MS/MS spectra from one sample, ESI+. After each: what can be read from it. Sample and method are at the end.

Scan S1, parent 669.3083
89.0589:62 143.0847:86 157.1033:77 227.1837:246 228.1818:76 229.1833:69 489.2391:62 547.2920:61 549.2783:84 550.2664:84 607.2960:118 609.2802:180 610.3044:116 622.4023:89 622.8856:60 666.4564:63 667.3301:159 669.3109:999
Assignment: Tentative composition C31H50NaO14+. A better scan would help confirm this. Retention 347 s.

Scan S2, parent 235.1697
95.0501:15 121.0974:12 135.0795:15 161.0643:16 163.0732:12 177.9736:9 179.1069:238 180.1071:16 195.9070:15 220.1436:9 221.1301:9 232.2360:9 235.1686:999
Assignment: Likely 3,5-Ditert-butyl-4-hydroxybenzaldehyde, CC(C)(C)c1cc(C=O)cc(C(C)(C)C)c1O (C15H22O2, [M+H]+). A better scan would help confirm this. Estimated probability 0.74. Retention 352 s.
Chance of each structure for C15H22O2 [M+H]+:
3,5-Ditert-butyl-4-hydroxybenzaldehyde, CC(C)(C)c1cc(C=O)cc(C(C)(C)C)c1O (74%)
3,5-Di-tert-butylsalicylaldehyde, CC(C)(C)c1cc(C=O)c(O)c(C(C)(C)C)c1 (11%)
other (15%)
Peaks:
235.1686 C15H23O2+ (precursor)
179.1069 C11H15O2+ loss of C4H8
135.0795 C9H11O+
95.0501 C6H7O+

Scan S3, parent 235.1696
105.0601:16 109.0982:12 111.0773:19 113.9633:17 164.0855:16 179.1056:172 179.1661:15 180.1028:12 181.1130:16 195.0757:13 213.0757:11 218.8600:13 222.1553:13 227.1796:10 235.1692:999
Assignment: Tentative composition C15H23O2+. Estimated probability 0.79. Retention 354 s.
Peaks:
235.1692 C15H23O2+ (precursor)
179.1056 C11H15O2+ loss of C4H8

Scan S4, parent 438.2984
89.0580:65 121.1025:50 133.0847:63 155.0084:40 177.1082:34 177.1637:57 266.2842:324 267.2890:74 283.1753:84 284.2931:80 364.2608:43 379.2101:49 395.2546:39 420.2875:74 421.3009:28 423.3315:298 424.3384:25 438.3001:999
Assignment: Composition C21H45NO6P+; not identified further. A better scan would help confirm this. Retention 354 s.

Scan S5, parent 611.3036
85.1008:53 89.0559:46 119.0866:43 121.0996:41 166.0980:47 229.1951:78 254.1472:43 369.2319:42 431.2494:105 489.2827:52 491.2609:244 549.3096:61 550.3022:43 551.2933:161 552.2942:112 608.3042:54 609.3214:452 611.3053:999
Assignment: Tentative composition C29H48NaO12+. A better scan would help confirm this. Retention 356 s.

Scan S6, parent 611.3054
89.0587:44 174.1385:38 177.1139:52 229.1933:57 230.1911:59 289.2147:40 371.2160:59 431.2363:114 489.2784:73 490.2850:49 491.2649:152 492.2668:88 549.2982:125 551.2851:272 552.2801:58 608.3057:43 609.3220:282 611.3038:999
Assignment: Tentative composition C29H48NaO12+. A better scan would help confirm this. Retention 357 s.

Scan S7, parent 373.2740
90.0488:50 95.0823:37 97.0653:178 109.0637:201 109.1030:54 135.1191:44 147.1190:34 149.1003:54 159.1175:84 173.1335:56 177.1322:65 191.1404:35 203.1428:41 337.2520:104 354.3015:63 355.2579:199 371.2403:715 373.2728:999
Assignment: Composition C24H37O3+; not identified further. Retention 358 s.

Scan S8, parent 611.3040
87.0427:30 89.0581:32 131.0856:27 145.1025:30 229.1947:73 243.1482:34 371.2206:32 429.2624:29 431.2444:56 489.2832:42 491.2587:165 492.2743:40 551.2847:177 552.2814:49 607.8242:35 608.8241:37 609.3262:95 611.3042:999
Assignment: Tentative composition C29H48NaO12+. Estimated probability 0.83. Retention 359 s.
Peaks:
611.3042 C29H48NaO12+ (precursor)
492.2743 C27H40O8+•
491.2587 C25H40NaO8+
371.2206 C21H32NaO4+
229.1947 C17H25+
131.0856 C10H11+

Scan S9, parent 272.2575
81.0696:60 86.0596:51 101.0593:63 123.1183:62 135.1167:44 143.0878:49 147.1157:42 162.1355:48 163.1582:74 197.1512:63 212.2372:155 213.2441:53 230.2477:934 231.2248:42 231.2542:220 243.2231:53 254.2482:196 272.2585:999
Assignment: [M+H]+ of C16H33NO2; a weak lead is N-dodecyl-N-(2-hydroxyethyl)acetamide, CCCCCCCCCCCCN(CCO)C(C)=O or something close to it. Estimated probability 0.65. Retention 360 s.
Chance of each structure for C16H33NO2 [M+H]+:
N-dodecyl-N-(2-hydroxyethyl)acetamide, CCCCCCCCCCCCN(CCO)C(C)=O (65%)
other (35%)
Peaks:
272.2585 C16H34NO2+ (precursor)
254.2482 C16H32NO+ loss of H2O
230.2477 C14H32NO+ loss of C2H2O
212.2372 C14H30N+ loss of C2H4O2
147.1157 C11H15+
135.1167 C10H15+
101.0593 C5H9O2+
86.0596 C4H8NO+
81.0696 C6H9+

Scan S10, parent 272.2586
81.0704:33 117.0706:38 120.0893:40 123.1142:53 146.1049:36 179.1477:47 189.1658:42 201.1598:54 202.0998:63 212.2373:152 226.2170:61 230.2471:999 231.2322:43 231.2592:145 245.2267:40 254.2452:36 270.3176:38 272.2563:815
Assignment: Ion C16H34NO2+, likely [M+H]+ of C16H33NO2; structure open. Estimated probability 0.77. Retention 361 s.
Peaks:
272.2563 C16H34NO2+ (precursor)
231.2322 C14H31O2+ loss of C2H3N
230.2471 C14H32NO+ loss of C2H2O
226.2170 C14H28NO+ loss of C2H6O
212.2373 C14H30N+ loss of C2H4O2

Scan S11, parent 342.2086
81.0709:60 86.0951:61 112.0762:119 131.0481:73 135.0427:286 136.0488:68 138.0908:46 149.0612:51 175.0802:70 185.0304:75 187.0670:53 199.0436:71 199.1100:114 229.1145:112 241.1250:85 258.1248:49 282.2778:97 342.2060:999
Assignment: Tentative composition C21H28NO3+. A better scan would help confirm this. Retention 361 s.

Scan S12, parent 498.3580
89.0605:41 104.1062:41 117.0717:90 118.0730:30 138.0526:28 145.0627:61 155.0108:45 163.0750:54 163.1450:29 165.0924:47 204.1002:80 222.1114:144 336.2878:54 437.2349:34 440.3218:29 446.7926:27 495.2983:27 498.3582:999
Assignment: Fragments with one fitting formula: 104.1062 C5H14NO+, 89.0605 C4H9O2+. No formula scored well. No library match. Retention 362 s.

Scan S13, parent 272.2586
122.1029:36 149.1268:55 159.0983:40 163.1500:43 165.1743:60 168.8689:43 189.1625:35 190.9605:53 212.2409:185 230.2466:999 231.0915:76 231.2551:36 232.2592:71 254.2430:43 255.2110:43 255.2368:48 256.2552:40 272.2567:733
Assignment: Ion C16H34NO2+, likely [M+H]+ of C16H33NO2; structure open. A better scan would help confirm this. Estimated probability 0.72. Retention 362 s.
Peaks:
272.2567 C16H34NO2+ (precursor)
230.2466 C14H32NO+ loss of C2H2O

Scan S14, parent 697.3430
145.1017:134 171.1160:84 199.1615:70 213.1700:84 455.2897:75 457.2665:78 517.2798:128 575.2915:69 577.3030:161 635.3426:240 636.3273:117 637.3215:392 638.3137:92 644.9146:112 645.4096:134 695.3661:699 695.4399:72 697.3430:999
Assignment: Tentative composition C33H54NaO14+. A better scan would help confirm this. Retention 362 s.

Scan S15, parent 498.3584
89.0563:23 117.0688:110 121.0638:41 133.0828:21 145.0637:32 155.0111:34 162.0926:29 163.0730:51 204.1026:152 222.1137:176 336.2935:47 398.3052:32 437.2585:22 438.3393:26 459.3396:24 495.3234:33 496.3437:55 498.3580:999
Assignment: No formula scored well. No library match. Retention 363 s.

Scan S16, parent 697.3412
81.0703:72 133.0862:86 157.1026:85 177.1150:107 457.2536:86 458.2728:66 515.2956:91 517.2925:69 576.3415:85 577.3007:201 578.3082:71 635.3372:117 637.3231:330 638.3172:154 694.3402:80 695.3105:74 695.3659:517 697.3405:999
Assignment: Tentative composition C33H54NaO14+. A better scan would help confirm this. Estimated probability 0.76. Retention 363 s.
Peaks:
697.3405 C33H54NaO14+ (precursor)
637.3231 C33H49O12+ loss of H5NaO2
635.3372 C32H52NaO11+ loss of CH2O3
515.2956 C28H44NaO7+
457.2536 C25H38NaO6+
133.0862 C6H13O3+
81.0703 C6H9+

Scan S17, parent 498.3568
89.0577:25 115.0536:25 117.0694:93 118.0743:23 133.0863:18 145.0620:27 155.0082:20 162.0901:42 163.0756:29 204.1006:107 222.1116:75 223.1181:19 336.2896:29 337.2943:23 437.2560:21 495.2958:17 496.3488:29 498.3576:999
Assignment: Fragments with one fitting formula: 133.0863 C6H13O3+, 117.0694 C9H9+, 115.0536 C9H7+. No formula scored well. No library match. Retention 364 s.

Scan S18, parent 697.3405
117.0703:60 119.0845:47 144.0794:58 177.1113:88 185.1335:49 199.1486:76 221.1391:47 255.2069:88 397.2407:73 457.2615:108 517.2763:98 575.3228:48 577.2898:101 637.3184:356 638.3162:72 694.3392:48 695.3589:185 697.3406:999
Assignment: Tentative composition C33H54NaO14+. A better scan would help confirm this. Estimated probability 0.76. Retention 364 s.
Peaks:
697.3406 C33H54NaO14+ (precursor)
637.3184 C31H50NaO12+ loss of C2H4O2
575.3228 C32H47O9+
517.2763 C27H42NaO8+
457.2615 C20H41O11+
397.2407 C18H37O9+
221.1391 C10H21O5+
199.1486 C15H19+
177.1113 C8H17O4+
119.0845 C9H11+
117.0703 C9H9+

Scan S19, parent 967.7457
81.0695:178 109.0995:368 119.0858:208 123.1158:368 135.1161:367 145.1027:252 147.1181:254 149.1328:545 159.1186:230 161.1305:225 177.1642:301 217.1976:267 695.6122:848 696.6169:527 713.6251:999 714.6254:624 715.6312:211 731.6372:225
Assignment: Tentative composition C56H103O12+. Retention 365 s.

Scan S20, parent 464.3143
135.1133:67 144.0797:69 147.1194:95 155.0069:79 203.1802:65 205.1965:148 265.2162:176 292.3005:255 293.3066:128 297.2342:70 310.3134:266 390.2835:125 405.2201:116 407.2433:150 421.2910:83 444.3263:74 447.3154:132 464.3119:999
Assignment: Composition C23H47NO6P+; not identified further. A better scan would help confirm this. Retention 366 s.

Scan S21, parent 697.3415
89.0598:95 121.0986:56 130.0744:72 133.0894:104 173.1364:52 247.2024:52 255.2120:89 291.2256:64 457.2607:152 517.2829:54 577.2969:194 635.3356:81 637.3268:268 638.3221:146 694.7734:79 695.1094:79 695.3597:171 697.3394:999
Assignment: Tentative composition C33H54NaO14+. A better scan would help confirm this. Retention 366 s.

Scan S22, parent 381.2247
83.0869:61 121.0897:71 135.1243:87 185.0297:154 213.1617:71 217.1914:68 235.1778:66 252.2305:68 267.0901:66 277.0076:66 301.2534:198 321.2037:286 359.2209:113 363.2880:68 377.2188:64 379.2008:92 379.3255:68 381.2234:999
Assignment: Tentative composition C19H34NaO6+. A better scan would help confirm this. Retention 366 s.

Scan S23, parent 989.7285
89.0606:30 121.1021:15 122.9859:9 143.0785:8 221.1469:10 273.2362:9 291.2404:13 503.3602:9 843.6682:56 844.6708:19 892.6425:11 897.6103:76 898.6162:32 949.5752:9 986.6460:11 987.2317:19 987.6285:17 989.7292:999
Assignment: Losses from the precursor: C6H10O4 to 843.6682. Fragments with one fitting formula: 121.1021 C9H13+, 89.0606 C4H9O2+. No formula scored well. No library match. Retention 366 s.

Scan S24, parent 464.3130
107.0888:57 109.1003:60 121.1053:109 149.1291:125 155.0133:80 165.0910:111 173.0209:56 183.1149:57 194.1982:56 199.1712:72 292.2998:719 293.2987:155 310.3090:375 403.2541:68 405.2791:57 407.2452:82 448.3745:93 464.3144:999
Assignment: Probably LPE O-18:2, C23H46NO6P, as [M+H]+. Estimated probability 0.75. Retention 366 s.
Peaks:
464.3144 C23H47NO6P+ (precursor)
310.3090 C20H40NO+
292.2998 C20H38N+
183.1149 C7H20O3P+
173.0209 C3H10O6P+
165.0910 C10H13O2+
109.1003 C8H13+

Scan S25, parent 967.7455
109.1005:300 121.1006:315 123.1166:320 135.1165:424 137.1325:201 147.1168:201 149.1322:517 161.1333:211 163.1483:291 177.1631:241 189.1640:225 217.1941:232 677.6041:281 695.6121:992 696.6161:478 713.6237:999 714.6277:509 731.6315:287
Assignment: Tentative composition C56H103O12+. Estimated probability 0.63. Retention 367 s.
Peaks:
677.6041 C43H81O5+
217.1941 C16H25+
189.1640 C14H21+
177.1631 C13H21+
163.1483 C12H19+
161.1333 C12H17+
149.1322 C11H17+
147.1168 C11H15+
137.1325 C10H17+
135.1165 C10H15+
123.1166 C9H15+
121.1006 C9H13+
109.1005 C8H13+

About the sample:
Organism or sample type: Homo sapiens
Acquired on: maXis impact HD
Sample: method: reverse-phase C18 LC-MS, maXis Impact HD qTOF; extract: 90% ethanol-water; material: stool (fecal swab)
Study: American Gut Phase 1 - Metabolomics
Tags: human, stool, fecal, metabolome
